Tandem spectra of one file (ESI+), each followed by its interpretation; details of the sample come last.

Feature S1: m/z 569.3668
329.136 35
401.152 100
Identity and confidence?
Best ion formula, uncertain: C30H58KO5S+. This ion alone may not settle the call. RT = 364 s

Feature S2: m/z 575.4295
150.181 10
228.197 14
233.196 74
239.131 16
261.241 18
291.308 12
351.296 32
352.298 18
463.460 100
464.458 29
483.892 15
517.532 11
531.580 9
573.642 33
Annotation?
Best ion formula, uncertain: C33H60NaO6+. A better scan would help confirm this. RT = 406 s

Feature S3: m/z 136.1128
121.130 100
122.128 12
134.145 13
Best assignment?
The ion is C9H14N+. A better scan would help confirm this. RT = 408 s

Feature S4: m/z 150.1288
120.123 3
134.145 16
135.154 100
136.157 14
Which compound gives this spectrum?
Best ion formula, uncertain: C10H16N+. A better scan would help confirm this. RT = 476 s

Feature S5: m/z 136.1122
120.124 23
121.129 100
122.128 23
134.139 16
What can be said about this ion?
The ion is C9H14N+. A better scan would help confirm this. RT = 500 s

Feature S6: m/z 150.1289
134.097 8 C9H12N+ loss of CH4
135.104 54
136.116 5
150.129 100 C10H16N+ precursor
Best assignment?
Best ion formula, uncertain: C10H16N+. A better scan would help confirm this. RT = 587 s

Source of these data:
Listed for the study as a whole: unidentified soil organisms, unidentified plant colonizing microorganisms
Acquired on: micrOTOF-Q II
Preparation in this study: Swabs soaked in ethyl acetate used to sample plant surfaces and soil; extracts analysed by LC-MS on a micrOTOF-Q II.
Extract: ethyl acetate
Material: leaf swab
Data set: Tomato Plant 3D Swabs with controls
